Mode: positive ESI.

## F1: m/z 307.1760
m/z 71.086 | 2 [C5H11+]; 86.097 | 1; 114.103 | 10 [C5H12N3+]; 115.087 | 3 [C5H11N2O+]; 131.129 | 2 [C5H15N4+]; 149.023 | 1; 177.054 | 34 [C10H9O3+]; 243.142 | 1; 247.144 | 2 [C14H19N2O2+ loss of CH4N2O]; 248.127 | 3 [C14H18NO3+ loss of CH5N3]; 261.153 | 2; 290.149 | 8 [C15H20N3O3+ loss of NH3]; 307.176 | 100 [C15H23N4O3+ (precursor)]
Result: Likely formula C15H22N4O3 ([M+H]+, ion C15H23N4O3+). Likely class: Cinnamic acids and derivatives. (p = 0.97). Observed at 4.3 min.
Possible structures for C15H22N4O3 [M+H]+ (probability): Feruloyl agmatine, COc1cc(C=CC(=O)NCCCCNC(=N)N)ccc1O 0.30 | none of these 0.70

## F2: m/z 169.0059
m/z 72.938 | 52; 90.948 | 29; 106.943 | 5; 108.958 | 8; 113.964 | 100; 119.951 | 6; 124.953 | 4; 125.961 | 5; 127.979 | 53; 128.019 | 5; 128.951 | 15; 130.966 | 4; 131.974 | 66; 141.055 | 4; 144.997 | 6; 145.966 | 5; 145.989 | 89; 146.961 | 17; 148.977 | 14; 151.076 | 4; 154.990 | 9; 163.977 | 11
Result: Likely inorganic or metal-containing ion. (p = 0.80). Observed at 1.1 min.

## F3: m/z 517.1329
m/z 69.034 | 5 [C4H5O+]; 83.050 | 3; 99.008 | 5 [C4H3O3+]; 111.044 | 12 [C6H7O2+]; 123.044 | 7 [C7H7O2+]; 129.055 | 10 [C6H9O3+]; 139.039 | 7 [C7H7O3+]; 157.049 | 7 [C7H9O4+]; 163.039 | 10 [C9H7O3+]; 203.034 | 4; 227.054 | 6 [C10H11O6+]; 251.070 | 12 [C16H11O3+]; 269.080 | 29 [C16H13O4+]; 273.060 | 48 [C11H13O8+]; 279.065 | 36 [C17H11O4+]; 297.075 | 100 [C17H13O5+]; 307.060 | 22 [C18H11O5+]; 325.070 | 69 [C18H13O6+]; 337.091 | 6 [C16H17O8+]; 343.080 | 15 [C18H15O7+]; 499.123 | 64 [C25H23O11+ loss of H2O]; 517.134 | 30 [C25H25O12+ (precursor)]
Result: Tentatively Isochlorogenic acid A, O=C(C=Cc1ccc(O)c(O)c1)OC1CC(O)(C(=O)O)CC(OC(=O)C=Cc2ccc(O)c(O)c2)C1O or a related isomer (C25H24O12, [M+H]+). (p = 0.57). Observed at 2.3 min.

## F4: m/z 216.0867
m/z 70.066 | 15 [C4H8N+ pyrrolinium (proline/pyrrolidine immonium)]; 96.045 | 11 [C5H6NO+]; 101.023 | 6 [C4H5O3+]; 116.071 | 10 [C5H10NO2+]; 121.065 | 34 [C8H9O+ loss of CH5NO4]; 170.081 | 14 [C8H12NO3+ loss of CH2O2]; 198.076 | 100 [C9H12NO4+ loss of H2O]; 216.086 | 11 [C9H14NO5+ (precursor)]
Result: Likely Succinyl-L-proline, O=C(O)CCC(=O)N1CCCC1C(=O)O (C9H13NO5, [M+H]+). Likely class: Carboxylic acids and derivatives. (p = 0.86). Observed at 1.8 min.
Possible structures for C9H13NO5 [M+H]+ (probability): Succinyl-L-proline, O=C(O)CCC(=O)N1CCCC1C(=O)O 0.86 | none of these 0.14

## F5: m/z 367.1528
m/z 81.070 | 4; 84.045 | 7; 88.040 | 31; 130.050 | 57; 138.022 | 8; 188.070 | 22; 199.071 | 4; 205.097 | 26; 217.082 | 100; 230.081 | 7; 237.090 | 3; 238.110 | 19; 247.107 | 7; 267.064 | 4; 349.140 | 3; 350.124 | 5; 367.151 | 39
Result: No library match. Tentative formulas, best first: C14H27N2O7S+ (86% of fragment height). Assuming C14H27N2O7S+: peaks explained: 247.107 C13H15N2O3+, 238.110 C9H20NO4S+, 230.081 C13H12NO3+, 217.082 C8H13N2O5+, 205.097 C11H13N2O2+, 199.071 C8H11N2O4+, 188.070 C11H10NO2+, 138.022 C3H8NO3S+, 130.050 C5H8NO3+, 88.040 C3H6NO2+, 84.045 C4H6NO+. Losses from the precursor: C5H7NO3 to 238.110. Observed at 1.4 min.

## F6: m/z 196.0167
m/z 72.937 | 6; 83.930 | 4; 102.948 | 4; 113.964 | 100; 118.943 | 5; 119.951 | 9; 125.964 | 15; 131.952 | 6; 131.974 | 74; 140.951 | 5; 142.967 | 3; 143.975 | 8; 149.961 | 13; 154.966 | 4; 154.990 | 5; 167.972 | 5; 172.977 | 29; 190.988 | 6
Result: Likely inorganic or metal-containing ion. (p = 0.80). Observed at 4.0 min.

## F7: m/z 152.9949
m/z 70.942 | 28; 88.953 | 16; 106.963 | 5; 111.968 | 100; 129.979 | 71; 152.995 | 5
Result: Likely inorganic or metal-containing ion. (p = 0.80). Observed at 4.0 min.

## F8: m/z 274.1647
m/z 70.066 | 42 [C4H8N+]; 127.075 | 2 [C7H11O2+]; 130.086 | 42 [C6H12NO2+]; 187.096 | 18 [C9H15O4+ loss of C4H9NO]; 274.164 | 100 [C13H24NO5+ (precursor)]
Result: Likely formula C13H23NO5 ([M+H]+, ion C13H24NO5+). Likely class: Carboxylic acids and derivatives. (p = 0.79). Observed at 3.2 min.

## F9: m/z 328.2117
m/z 73.029 | 10 [C3H5O2+]; 113.060 | 3 [C6H9O2+]; 161.096 | 3 [C11H13O+]; 165.091 | 2; 207.101 | 5; 225.148 | 6 [C13H21O3+]; 251.127 | 5 [C14H19O4+ loss of C3H11NO]; 269.138 | 71 [C14H21O5+ loss of C3H9N]; 328.211 | 100 [C17H30NO5+ (precursor)]
Result: Likely formula C17H30NO5 ([M]+, ion C17H30NO5+). (p = 0.82). Observed at 6.2 min.

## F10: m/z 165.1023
m/z 120.081 | 50 [C8H10N+ phenylalanine immonium]; 130.065 | 2; 131.049 | 2; 142.967 | 2; 148.075 | 26 [C9H10NO+ loss of NH3]; 165.102 | 100 [C9H13N2O+ (precursor)]
Result: Likely NC(=O)C(N)Cc1ccccc1 (C9H12N2O, [M+H]+). (p = 0.72). Observed at 1.6 min.
Possible structures for C9H12N2O [M+H]+ (probability): NC(=O)C(N)Cc1ccccc1 0.72 | none of these 0.28

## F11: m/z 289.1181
m/z 144.081 | 14 [C10H10N+]; 146.044 | 5 [C5H8NO4+]; 170.096 | 10 [C12H12N+]; 180.080 | 7 [C13H10N+]; 188.071 | 10 [C11H10NO2+]; 210.091 | 6 [C14H12NO+ loss of CH5NO3]; 216.102 | 100 [C13H14NO2+ loss of C2H3NO2]; 226.086 | 5 [C14H12NO2+ loss of CH5NO2]; 272.091 | 53 [C15H14NO4+ loss of NH3]; 289.118 | 69 [C15H17N2O4+ (precursor)]
Result: Tentatively O=C(O)CCC1NC(C(=O)O)Cc2c1[nH]c1ccccc21 (C15H16N2O4, [M+H]+). Likely class: Harmala alkaloids. (p = 0.58). Observed at 5.4 min.
Possible structures for C15H16N2O4 [M+H]+ (probability): O=C(O)CCC1NC(C(=O)O)Cc2c1[nH]c1ccccc21 0.58 | O=C(O)CCC1(C(=O)O)NCCc2c1[nH]c1ccccc21 0.04 | none of these 0.38

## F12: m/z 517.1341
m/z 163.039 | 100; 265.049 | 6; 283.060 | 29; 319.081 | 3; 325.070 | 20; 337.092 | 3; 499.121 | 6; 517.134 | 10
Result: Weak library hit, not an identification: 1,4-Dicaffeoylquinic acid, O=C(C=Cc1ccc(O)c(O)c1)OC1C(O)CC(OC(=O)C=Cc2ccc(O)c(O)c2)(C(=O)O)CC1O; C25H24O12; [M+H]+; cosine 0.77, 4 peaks. No formula scored well. Observed at 6.1 min.

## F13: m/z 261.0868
m/z 74.024 | 4 [C2H4NO2+]; 145.076 | 21 [C9H9N2+]; 170.060 | 13 [C11H8NO+ loss of C2H5NO3]; 188.070 | 100 [C11H10NO2+ loss of C2H3NO2]; 217.097 | 3
Result: Likely O=C(O)C1Cc2c([nH]c3ccccc23)C(C(=O)O)N1 (C13H12N2O4, [M+H]+). (p = 0.73). Observed at 4.2 min.
Possible structures for C13H12N2O4 [M+H]+ (probability): O=C(O)C1Cc2c([nH]c3ccccc23)C(C(=O)O)N1 0.73 | none of these 0.27

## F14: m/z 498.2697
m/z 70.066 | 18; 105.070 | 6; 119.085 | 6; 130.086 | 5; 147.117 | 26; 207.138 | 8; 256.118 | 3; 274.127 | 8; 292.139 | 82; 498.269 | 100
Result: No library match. No formula scored well. Fragments with one fitting formula: 147.117 C11H15+, 130.086 C6H12NO2+, 119.085 C9H11+, 105.070 C8H9+. Observed at 5.5 min.

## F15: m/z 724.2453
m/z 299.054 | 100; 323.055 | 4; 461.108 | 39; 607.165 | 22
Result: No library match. Tentative formulas, best first: C33H42NO17+ (83% of fragment height). Assuming C33H42NO17+: main product ions: 607.165 C28H31O15+, 461.108 C22H21O11+, 299.054 C16H11O6+. Observed at 5.9 min.

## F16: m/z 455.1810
m/z 72.081 | 4 [C4H10N+]; 155.070 | 2 [C8H11O3+]; 169.097 | 2 [C8H13N2O2+]; 187.039 | 15 [C11H7O3+]; 242.044 | 17 [C13H8NO4+]; 266.835 | 1; 284.092 | 11 [C16H14NO4+]; 301.117 | 4 [C16H17N2O4+]; 339.088 | 5; 351.942 | 1; 356.815 | 1; 385.088 | 2; 415.225 | 1; 438.154 | 11 [C24H24NO7+ loss of NH3]; 455.180 | 100 [C24H27N2O7+ (precursor)]
Result: Likely formula C24H26N2O7 ([M+H]+, ion C24H27N2O7+). (p = 0.85). Observed at 5.4 min.
Possible structures for C24H26N2O7 [M+H]+ (probability): COc1cc(C2c3c(c4ccccc4oc3=O)OC2C(=O)NCCCCN)cc(OC)c1O (in silico) 0.20 | none of these 0.80

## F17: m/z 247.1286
m/z 72.081 | 65 [C4H10N+ valine immonium]; 84.045 | 14 [C4H6NO+]; 118.086 | 100 [C5H12NO2+]; 130.050 | 16 [C5H8NO3+]; 184.096 | 18 [C9H14NO3+ loss of CH5NO2]; 230.102 | 18 [C10H16NO5+ loss of NH3]; 247.128 | 37 [C10H19N2O5+ (precursor)]
Result: Likely gamma-glutamylvaline, CC(C)C(NC(=O)CCC(N)C(=O)O)C(=O)O (C10H18N2O5, [M+H]+). Likely class: Carboxylic acids and derivatives. (p = 0.70). Observed at 1.4 min.
Possible structures for C10H18N2O5 [M+H]+ (probability): gamma-glutamylvaline, CC(C)C(NC(=O)CCC(N)C(=O)O)C(=O)O 0.70 | 2-amino-5-[[(1S)-1-carboxybutyl]amino]-5-oxopentanoic acid, CCCC(NC(=O)CCC(N)C(=O)O)C(=O)O 0.04 | none of these 0.26

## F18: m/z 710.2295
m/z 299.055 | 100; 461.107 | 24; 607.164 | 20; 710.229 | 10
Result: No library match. Tentative formulas, best first: C32H40NO17+ (90% of fragment height). Assuming C32H40NO17+: peaks explained: 607.164 C28H31O15+, 461.107 C22H21O11+, 299.055 C16H11O6+. Observed at 5.5 min.

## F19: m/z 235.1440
m/z 72.081 | 31 [C4H10N+]; 73.084 | 4; 89.108 | 50 [C4H13N2+]; 113.964 | 4; 131.974 | 4; 147.044 | 100 [C9H7O2+ coumaroyl acylium]; 189.055 | 3; 189.095 | 10; 193.930 | 6; 211.941 | 15; 218.117 | 13 [C13H16NO2+ loss of NH3]; 235.144 | 32 [C13H19N2O2+ (precursor)]
Result: Likely Coumaroyl putrescin, NCCCCNC(=O)C=Cc1ccc(O)cc1 (C13H18N2O2, [M+H]+). Likely class: Cinnamic acids and derivatives. (p = 0.86). Observed at 1.8 min.
Possible structures for C13H18N2O2 [M+H]+ (probability): Coumaroyl putrescin, NCCCCNC(=O)C=Cc1ccc(O)cc1 0.86 | none of these 0.14

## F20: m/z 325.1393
m/z 69.034 | 4 [C4H5O+]; 71.050 | 3; 81.034 | 11 [C5H5O+]; 99.044 | 6 [C5H7O2+]; 117.055 | 2; 163.039 | 4 [C9H7O3+]; 175.086 | 4 [C10H11N2O+]; 191.081 | 70 [C10H11N2O2+]; 289.119 | 2; 307.128 | 45 [C15H19N2O5+ loss of H2O]; 325.139 | 100 [C15H21N2O6+ (precursor)]
Result: Likely Quinoxalinedione + 2Methyl +, Cc1cc2[nH]c(=O)c(=O)n(CC(O)C(O)C(O)CO)c2cc1C (C15H20N2O6, [M+H]+). Likely class: Diazanaphthalenes. (p = 0.84). Observed at 5.1 min.
Possible structures for C15H20N2O6 [M+H]+ (probability): Quinoxalinedione + 2Methyl +, Cc1cc2[nH]c(=O)c(=O)n(CC(O)C(O)C(O)CO)c2cc1C 0.84 | none of these 0.16

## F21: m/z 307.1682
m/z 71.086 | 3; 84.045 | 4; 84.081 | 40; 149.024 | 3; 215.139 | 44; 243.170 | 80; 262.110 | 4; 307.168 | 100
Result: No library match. Tentative formulas, best first: C13H27N2O4S+ (79% of fragment height). If right, neutral C13H26N2O4S, [M+H]+. Assuming C13H27N2O4S+: fragments: 262.110 C11H20NO4S+, 243.170 C12H23N2O3+, 215.139 C10H19N2O3+, 84.081 C5H10N+, 84.045 C4H6NO+, 71.086 C5H11+. Observed at 2.5 min.

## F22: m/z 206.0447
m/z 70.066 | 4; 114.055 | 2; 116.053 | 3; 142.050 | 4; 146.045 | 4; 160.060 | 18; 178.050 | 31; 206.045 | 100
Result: Likely formula C10H7NO4 ([M+H]+, ion C10H8NO4+). Observed at 1.5 min.

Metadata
Species: Solanum
Acquired on: Q Exactive Plus
Preparation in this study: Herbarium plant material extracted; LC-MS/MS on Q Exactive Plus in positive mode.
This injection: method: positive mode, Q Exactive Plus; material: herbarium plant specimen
Data set: RFA Herbarium Solanum samples 2018
